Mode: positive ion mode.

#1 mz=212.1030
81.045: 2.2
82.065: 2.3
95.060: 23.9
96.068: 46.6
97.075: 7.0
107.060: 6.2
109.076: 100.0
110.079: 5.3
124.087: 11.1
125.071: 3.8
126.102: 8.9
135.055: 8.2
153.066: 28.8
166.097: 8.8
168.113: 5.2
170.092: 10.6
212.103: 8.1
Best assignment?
Likely N-Acetyl-3-methylhistidine, CC(=O)NC(Cc1cncn1C)C(=O)O (C9H13N3O3, [M+H]+). Likely class: Carboxylic acids and derivatives. Eluted at 0.2 min.
Assigned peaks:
  212.103: precursor
  170.092: C7H12N3O2+ (C2H2O lost)
  168.113: C8H14N3O+ (CO2 lost)
  166.097: C8H12N3O+ (CH2O2 lost)
  153.066: C7H9N2O2+ (*C(Cc1cncn1C)C(=O)O)
  135.055: C7H7N2O+ (C2H7NO2 lost)
  126.102: C6H12N3+ (C3H2O3 lost)
  124.087: C6H10N3+ (C3H4O3 lost)
  109.076: C6H9N2+
  107.060: C6H7N2+
  97.075: C5H9N2+ (*Cc1cncn1C)
  95.060: C5H7N2+ (*Cc1cncn1C)
Structure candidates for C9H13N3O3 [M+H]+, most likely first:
  N-Acetyl-3-methylhistidine, CC(=O)NC(Cc1cncn1C)C(=O)O, p=0.78
  N-Acetyl-1-methyl-histidine, CC(=O)NC(Cc1cn(C)cn1)C(=O)O, p=0.03
  none of these, p=0.19

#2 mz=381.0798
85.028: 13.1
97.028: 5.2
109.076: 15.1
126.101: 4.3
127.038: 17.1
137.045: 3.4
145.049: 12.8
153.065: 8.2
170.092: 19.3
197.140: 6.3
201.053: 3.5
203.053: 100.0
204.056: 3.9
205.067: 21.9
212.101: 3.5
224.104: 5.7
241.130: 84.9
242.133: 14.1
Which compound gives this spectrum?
The ion is C15H18NaO10+. This scan alone may not settle the call. Eluted at 0.3 min.

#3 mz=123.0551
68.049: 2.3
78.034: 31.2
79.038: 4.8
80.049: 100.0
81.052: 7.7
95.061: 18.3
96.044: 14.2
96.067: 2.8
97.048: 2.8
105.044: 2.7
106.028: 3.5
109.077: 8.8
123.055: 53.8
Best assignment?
Likely Nicotinamide, NC(=O)c1cccnc1 (C6H6N2O, [M+H]+). Likely class: Pyridines and derivatives. Eluted at 0.3 min.
Assigned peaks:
  123.055: precursor
  96.044: C5H6NO+ (HCN lost)
  95.061: C5H7N2+ (CO lost)
  80.049: C5H6N+ (HNCO lost)
  78.034: C5H4N+ (CH3NO lost)
Structure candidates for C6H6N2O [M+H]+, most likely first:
  Nicotinamide, NC(=O)c1cccnc1, p=0.89
  none of these, p=0.11

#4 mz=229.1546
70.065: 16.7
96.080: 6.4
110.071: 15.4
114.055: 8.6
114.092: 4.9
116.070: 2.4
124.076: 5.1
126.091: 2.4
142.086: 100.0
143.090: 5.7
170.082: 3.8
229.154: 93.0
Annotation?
Likely Tmap, CC(C(=O)N1CCCC1C(=O)[O-])[N+](C)(C)C (C11H21N2O3, [M]+). Eluted at 0.3 min.
Assigned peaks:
  229.154: precursor
  142.086: C7H12NO2+ (C4H9NO lost)
  124.076: C7H10NO+
  114.092: C6H12NO+
  114.055: C5H8NO2+
  96.080: C6H10N+
  70.065: C4H8N+ pyrrolinium (proline/pyrrolidine immonium)
Structure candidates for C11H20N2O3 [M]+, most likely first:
  Tmap, CC(C(=O)N1CCCC1C(=O)[O-])[N+](C)(C)C, p=0.77
  none of these, p=0.23

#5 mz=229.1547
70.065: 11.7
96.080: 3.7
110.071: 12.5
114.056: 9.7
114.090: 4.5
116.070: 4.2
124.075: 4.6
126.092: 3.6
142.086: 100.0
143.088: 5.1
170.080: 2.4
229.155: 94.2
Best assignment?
Tentatively Tmap, CC(C(=O)N1CCCC1C(=O)[O-])[N+](C)(C)C (C11H21N2O3, [M]+). Eluted at 0.4 min.
Assigned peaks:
  229.155: precursor
  142.086: C7H12NO2+ (C4H9NO lost)
  124.075: C7H10NO+
  116.070: C5H10NO2+
  114.090: C6H12NO+
  114.056: C5H8NO2+
  70.065: C4H8N+
Structure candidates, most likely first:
  Tmap, CC(C(=O)N1CCCC1C(=O)[O-])[N+](C)(C)C as [M]+, p=0.67
  C[N+](C)(C)CCC(=O)N1CCCC1C(=O)O as [M]+ (in silico), p=0.03
  none of these, p=0.30

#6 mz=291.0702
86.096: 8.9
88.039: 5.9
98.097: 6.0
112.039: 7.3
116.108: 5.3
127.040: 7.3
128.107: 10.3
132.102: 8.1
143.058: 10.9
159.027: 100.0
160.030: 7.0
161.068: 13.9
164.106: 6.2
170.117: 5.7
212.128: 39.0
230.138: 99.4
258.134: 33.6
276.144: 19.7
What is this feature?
Likely Inosine, O=c1nc[nH]c2c1ncn2C1OC(CO)C(O)C1O (C10H12N4O5, [M+Na]+). Much of the strong signal is not assigned to this ion. Eluted at 0.4 min.

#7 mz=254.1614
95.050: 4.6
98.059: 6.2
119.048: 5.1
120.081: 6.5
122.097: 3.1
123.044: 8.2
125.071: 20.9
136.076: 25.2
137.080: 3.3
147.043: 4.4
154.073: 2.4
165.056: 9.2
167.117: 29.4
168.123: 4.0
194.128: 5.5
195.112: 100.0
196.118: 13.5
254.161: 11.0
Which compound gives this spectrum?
Tentatively Verpacamide A, NC(N)=NCCCC1NC(=O)C2CCCN2C1=O or a related isomer (C11H19N5O2, [M+H]+). Likely class: Carboxylic acids and derivatives. Eluted at 0.6 min.
Assigned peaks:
  254.161: precursor
  195.112: C10H15N2O2+ (CH5N3 lost)
  194.128: C10H16N3O+ (CH4N2O lost)
  167.117: C9H15N2O+ (C2H5N3O lost)
  136.076: C8H10NO+
  125.071: C6H9N2O+
  123.044: C7H7O2+
  120.081: C8H10N+
  119.048: C8H7O+
  98.059: C5H8NO+
  95.050: C6H7O+
Structure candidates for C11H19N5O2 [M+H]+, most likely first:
  Verpacamide A, NC(N)=NCCCC1NC(=O)C2CCCN2C1=O, p=0.70
  none of these, p=0.30

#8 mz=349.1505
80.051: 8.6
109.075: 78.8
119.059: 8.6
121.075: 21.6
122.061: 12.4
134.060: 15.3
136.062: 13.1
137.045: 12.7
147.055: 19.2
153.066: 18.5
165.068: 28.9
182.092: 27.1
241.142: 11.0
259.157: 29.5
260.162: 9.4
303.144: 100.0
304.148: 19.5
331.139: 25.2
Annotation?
Ion C16H21N4O5+, likely [M+H]+ of C16H20N4O5; structure open. Eluted at 0.8 min.
Assigned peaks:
  331.139: C16H19N4O4+ (H2O lost)
  303.144: C15H19N4O3+ (CH2O2 lost)
  182.092: C8H12N3O2+
  153.066: C7H9N2O2+
  147.055: C8H7N2O+
  136.062: C7H8N2O+•
  134.060: C8H8NO+
  122.061: C7H8NO+
  121.075: C7H9N2+
  109.075: C6H9N2+

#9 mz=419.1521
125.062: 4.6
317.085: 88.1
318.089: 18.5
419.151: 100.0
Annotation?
Ion C16H28NaO11+, likely [M+Na]+ of C16H28O11; structure open. Eluted at 3.2 min.
Assigned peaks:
  419.151: precursor
  317.085: C11H18NaO9+
Structure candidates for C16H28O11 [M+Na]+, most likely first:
  1-(3-Methylbutanoyl)-6-apiosylglucose, CC(C)CC(=O)OC1OC(COC2OCC(O)(CO)C2O)C(O)C(O)C1O, p=0.30
  CCC(C)C(=O)OC1OC(COC2OCC(O)C(O)C2O)C(O)C(O)C1O, p=0.21
  CC(C)CC(=O)OC1OCC(O)C(OC2OC(CO)C(O)C(O)C2O)C1O (in silico), p=0.05
  none of these, p=0.44

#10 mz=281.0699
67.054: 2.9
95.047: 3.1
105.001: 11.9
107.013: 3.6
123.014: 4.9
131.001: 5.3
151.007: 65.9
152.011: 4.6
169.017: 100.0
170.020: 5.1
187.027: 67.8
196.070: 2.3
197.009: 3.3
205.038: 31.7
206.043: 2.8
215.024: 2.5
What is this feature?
Reads as calcium adduct ion (CaC12H17O5+). Eluted at 3.9 min.

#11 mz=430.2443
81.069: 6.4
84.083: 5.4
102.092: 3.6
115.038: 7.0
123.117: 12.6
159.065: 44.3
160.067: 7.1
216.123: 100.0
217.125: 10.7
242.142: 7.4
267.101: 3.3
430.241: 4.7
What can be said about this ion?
Likely COC(=O)CCC(=O)OCCN1C(C)(C)CC(OC(=O)CCC(=O)OC)CC1(C)C (C21H35NO8, [M+H]+). Likely class: Carboxylic acids and derivatives. Eluted at 4.1 min.
Assigned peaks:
  430.241: precursor
  216.123: C10H18NO4+
  159.065: C7H11O4+ (*CCOC(=O)CCC(=O)OC)
  123.117: C9H15+
  115.038: C5H7O3+ (*C(=O)CCC(=O)OC)
  81.069: C6H9+
Structure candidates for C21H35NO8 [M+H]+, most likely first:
  COC(=O)CCC(=O)OCCN1C(C)(C)CC(OC(=O)CCC(=O)OC)CC1(C)C, p=0.78
  none of these, p=0.22

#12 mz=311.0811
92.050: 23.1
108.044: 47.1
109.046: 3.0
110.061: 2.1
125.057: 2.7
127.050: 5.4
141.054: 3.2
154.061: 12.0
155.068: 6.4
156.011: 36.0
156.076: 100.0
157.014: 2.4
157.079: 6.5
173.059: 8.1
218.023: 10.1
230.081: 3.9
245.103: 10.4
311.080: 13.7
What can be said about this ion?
Likely Sulfadimethoxine, COc1cc(NS(=O)(=O)c2ccc(N)cc2)nc(OC)n1 (C12H14N4O4S, [M+H]+). Likely class: Benzene and substituted derivatives. Eluted at 4.5 min.
Assigned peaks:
  311.080: precursor
  245.103: C12H13N4O2+ (H2O2S lost)
  218.023: C6H8N3O4S+ (*S(=O)(=O)Nc1cc(OC)nc(OC)n1)
  156.076: C6H10N3O2+ (*Nc1cc(OC)nc(OC)n1)
  156.011: C6H6NO2S+ (*S(=O)(=O)c1ccc(N)cc1)
  154.061: C6H8N3O2+ (*Nc1cc(OC)nc(OC)n1)
  127.050: C5H7N2O2+
  108.044: C6H6NO+
  92.050: C6H6N+ (*c1ccc(N)cc1)
Structure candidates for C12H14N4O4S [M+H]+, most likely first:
  Sulfadimethoxine, COc1cc(NS(=O)(=O)c2ccc(N)cc2)nc(OC)n1, p=0.79
  sulphamoprine, COc1cc(OC)nc(NS(=O)(=O)c2ccc(N)cc2)n1, p=0.09
  Sulfadoxine, COc1ncnc(NS(=O)(=O)c2ccc(N)cc2)c1OC, p=0.05
  none of these, p=0.07

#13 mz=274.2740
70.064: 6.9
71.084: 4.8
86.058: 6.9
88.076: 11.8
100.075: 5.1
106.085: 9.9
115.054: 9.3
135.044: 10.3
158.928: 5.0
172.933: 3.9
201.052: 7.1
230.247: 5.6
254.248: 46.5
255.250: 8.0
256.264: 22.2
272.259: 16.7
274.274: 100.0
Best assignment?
The ion is C16H36NO2+. Eluted at 6.0 min.

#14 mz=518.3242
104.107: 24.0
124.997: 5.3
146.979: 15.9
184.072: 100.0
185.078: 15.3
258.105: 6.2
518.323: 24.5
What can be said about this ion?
Likely the lipid LPC 18:3 (C26H48NO7P, [M+H]+). Eluted at 6.6 min.
Assigned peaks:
  518.323: precursor
  184.072: C5H15NO4P+
  104.107: C5H14NO+

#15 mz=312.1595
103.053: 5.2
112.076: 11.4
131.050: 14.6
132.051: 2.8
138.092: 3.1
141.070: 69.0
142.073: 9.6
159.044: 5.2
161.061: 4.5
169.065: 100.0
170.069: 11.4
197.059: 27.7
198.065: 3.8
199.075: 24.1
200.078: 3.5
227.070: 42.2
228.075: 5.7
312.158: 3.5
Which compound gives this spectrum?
Likely Piperettine, O=C(C=CC=CC=Cc1ccc2c(c1)OCO2)N1CCCCC1 (C19H21NO3, [M+H]+). Likely class: Benzodioxoles. Eluted at 6.7 min.
Assigned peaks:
  312.158: precursor
  227.070: C14H11O3+ (*C(=O)C=CC=CC=Cc1ccc2c(c1)OCO2)
  199.075: C13H11O2+ (*C=CC=CC=Cc1ccc2c(c1)OCO2)
  197.059: C13H9O2+
  169.065: C12H9O+
  159.044: C10H7O2+
  141.070: C11H9+
  131.050: C9H7O+
  112.076: C6H10NO+ (*C(=O)N1CCCCC1)
Structure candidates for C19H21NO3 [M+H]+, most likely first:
  Piperettine, O=C(C=CC=CC=Cc1ccc2c(c1)OCO2)N1CCCCC1, p=0.71
  none of these, p=0.29

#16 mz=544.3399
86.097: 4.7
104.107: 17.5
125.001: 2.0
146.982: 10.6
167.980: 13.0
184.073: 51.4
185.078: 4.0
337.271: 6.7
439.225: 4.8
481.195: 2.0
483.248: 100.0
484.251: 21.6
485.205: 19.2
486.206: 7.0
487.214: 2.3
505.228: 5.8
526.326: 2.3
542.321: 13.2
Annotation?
The ion is C28H51NO7P+. This scan alone may not settle the call. Much of the strong signal is not assigned to this ion. Eluted at 6.8 min.

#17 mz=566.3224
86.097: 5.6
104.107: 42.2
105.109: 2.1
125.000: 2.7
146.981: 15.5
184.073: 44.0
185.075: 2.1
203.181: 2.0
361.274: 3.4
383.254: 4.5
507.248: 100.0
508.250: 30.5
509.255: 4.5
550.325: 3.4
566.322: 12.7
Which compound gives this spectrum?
A weak lead: LPC 20:4, C28H50NO7P, [M+Na]+. Eluted at 6.9 min.
Assigned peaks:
  566.322: precursor
  507.248: C25H41NaO7P+ (C3H9N lost)
  146.981: C2H5NaO4P+
  104.107: C5H14NO+

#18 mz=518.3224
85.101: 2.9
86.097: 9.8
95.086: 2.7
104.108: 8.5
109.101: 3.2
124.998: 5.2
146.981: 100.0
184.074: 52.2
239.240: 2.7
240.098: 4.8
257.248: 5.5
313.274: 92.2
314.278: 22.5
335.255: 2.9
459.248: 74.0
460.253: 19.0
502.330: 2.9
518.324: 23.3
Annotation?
Likely the lipid LPC 16:0 (C24H50NO7P, [M+Na]+). Eluted at 6.9 min.
Assigned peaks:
  518.324: precursor
  459.248: C21H41NaO7P+ (C3H9N lost)
  313.274: C19H37O3+
  146.981: C2H5NaO4P+
  104.108: C5H14NO+

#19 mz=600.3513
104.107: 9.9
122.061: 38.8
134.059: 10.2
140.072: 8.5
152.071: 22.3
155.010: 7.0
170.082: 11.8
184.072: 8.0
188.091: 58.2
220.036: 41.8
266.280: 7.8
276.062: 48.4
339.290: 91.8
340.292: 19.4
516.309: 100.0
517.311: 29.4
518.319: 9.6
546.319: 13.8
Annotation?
Mass differences fit 3 H2O to 546.319. Low-mass fragments fit 152.071 C8H10NO2+, 104.107 C5H14NO+. No confident formula. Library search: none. Eluted at 7.0 min.

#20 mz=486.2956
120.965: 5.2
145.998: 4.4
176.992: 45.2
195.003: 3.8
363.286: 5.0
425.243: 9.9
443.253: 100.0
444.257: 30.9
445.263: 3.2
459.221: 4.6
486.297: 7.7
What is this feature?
Likely the lipid LPE O-18:2 (C23H46NO6P, [M+Na]+). Eluted at 7.3 min.
Assigned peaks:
  486.297: precursor
  443.253: C21H41NaO6P+ (C2H5N lost)
  425.243: C21H39NaO5P+ (C2H7NO lost)
  363.286: C21H40NaO3+
  176.992: C3H7NaO5P+
  145.998: C2H6NNaO3P+

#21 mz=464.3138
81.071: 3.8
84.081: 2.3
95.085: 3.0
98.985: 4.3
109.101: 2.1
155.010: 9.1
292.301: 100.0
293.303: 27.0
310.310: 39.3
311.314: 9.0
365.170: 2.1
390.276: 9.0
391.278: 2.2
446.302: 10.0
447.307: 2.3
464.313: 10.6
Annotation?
Ion C23H47NO6P+, likely [M+H]+ of C23H46NO6P; structure open. Eluted at 7.4 min.

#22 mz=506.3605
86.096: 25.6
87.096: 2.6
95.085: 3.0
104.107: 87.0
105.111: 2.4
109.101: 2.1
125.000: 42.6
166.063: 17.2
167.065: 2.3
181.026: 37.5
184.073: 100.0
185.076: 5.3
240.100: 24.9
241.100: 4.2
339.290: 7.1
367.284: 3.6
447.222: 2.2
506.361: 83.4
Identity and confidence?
A weak lead: LPC O-18:2, C26H52NO6P, [M+H]+. Eluted at 7.4 min.
Assigned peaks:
  506.361: precursor
  339.290: C21H39O3+
  240.100: C8H19NO5P+
  184.073: C5H15NO4P+
  181.026: C5H10O5P+
  166.063: C5H13NO3P+
  125.000: C2H6O4P+
  104.107: C5H14NO+
  86.096: C5H12N+

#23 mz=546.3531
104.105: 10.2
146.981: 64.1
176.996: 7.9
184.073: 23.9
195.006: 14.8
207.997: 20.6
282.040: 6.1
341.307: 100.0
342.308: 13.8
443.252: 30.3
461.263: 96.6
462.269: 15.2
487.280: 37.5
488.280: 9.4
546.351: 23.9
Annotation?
Likely the lipid LPC 18:0 (C26H54NO7P, [M+Na]+). Eluted at 7.6 min.
Assigned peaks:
  546.351: precursor
  487.280: C23H45NaO7P+ (C3H9N lost)
  461.263: C21H43NaO7P+ (C5H11N lost)
  443.252: C21H41NaO6P+
  341.307: C24H39N+•
  207.997: C3H8NNaO6P+
  146.981: C2H5NaO4P+

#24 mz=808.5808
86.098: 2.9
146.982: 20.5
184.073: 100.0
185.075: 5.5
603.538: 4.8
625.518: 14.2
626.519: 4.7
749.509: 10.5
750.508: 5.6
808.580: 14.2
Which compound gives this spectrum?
Tentative composition C44H84NNaO8P+. This ion alone may not settle the call. Eluted at 9.5 min.
Assigned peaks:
  808.580: precursor
  749.509: C41H75NaO8P+ (C3H9N lost)
  625.518: C41H69O4+
  146.982: C2H5NaO4P+

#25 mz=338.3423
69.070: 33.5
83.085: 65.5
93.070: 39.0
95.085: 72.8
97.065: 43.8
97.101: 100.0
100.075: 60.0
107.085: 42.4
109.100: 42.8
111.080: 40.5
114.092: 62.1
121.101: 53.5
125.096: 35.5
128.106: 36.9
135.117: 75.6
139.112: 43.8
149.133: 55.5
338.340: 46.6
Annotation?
Ion C22H44NO+, likely [M+H]+ of C22H43NO; structure open. Likely class: Fatty Acyls. Eluted at 9.8 min.
Assigned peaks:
  338.340: precursor
  149.133: C11H17+
  139.112: C9H15O+
  135.117: C10H15+
  128.106: C7H14NO+
  125.096: C8H13O+
  121.101: C9H13+
  114.092: C6H12NO+
  111.080: C7H11O+
  107.085: C8H11+
  100.075: C5H10NO+
  97.101: C7H13+
  97.065: C6H9O+
  95.085: C7H11+
  93.070: C7H9+
  83.085: C6H11+
  69.070: C5H9+

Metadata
Source given for the study: food metagenome
Instrument: maXis
Study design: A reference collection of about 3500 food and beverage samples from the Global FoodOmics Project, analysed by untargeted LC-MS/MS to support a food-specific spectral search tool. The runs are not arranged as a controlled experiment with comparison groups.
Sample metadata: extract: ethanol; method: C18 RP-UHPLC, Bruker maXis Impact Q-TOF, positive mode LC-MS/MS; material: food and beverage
Title: Global Foodomics dataset 3500
